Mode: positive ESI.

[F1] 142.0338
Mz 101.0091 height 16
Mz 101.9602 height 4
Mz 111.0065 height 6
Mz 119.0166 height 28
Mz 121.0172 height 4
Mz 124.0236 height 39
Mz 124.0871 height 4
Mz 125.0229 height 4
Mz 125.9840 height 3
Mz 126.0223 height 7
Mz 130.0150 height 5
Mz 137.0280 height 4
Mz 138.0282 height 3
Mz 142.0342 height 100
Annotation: Precursor loses H2O to 124.0236. No formula scored well. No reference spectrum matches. RT = 0.3 min

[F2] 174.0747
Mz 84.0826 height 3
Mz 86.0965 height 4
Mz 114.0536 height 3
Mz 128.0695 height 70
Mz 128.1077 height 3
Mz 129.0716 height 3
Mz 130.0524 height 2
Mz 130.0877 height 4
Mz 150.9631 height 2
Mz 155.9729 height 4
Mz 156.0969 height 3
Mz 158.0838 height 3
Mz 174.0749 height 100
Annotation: Precursor loses CH2O2 to 128.0695. Candidate ion formulas, none certain: C7H12NO4+ (35% of fragment height). If right, neutral C7H11NO4, [M+H]+. Under C7H12NO4+: peaks explained: 128.0695 C6H10NO2+, 114.0536 C5H8NO2+, 86.0965 C5H12N+. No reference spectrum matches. RT = 0.4 min

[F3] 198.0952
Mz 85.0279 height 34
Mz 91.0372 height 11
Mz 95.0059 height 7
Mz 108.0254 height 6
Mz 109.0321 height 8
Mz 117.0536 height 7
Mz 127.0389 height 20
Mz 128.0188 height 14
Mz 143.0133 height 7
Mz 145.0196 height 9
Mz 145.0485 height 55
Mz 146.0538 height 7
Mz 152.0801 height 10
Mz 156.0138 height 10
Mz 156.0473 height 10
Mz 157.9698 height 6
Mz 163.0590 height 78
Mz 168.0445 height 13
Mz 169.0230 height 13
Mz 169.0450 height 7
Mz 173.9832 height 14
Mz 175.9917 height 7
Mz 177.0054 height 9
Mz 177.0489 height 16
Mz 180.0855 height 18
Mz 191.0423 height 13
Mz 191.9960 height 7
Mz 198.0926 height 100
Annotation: Precursor loses C3H6 to 156.0473. By mass alone: 152.0801 C7H10N3O+. No formula scored well. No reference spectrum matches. RT = 0.3 min

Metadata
Organism or sample type: Mus musculus
MS platform: maXis
Study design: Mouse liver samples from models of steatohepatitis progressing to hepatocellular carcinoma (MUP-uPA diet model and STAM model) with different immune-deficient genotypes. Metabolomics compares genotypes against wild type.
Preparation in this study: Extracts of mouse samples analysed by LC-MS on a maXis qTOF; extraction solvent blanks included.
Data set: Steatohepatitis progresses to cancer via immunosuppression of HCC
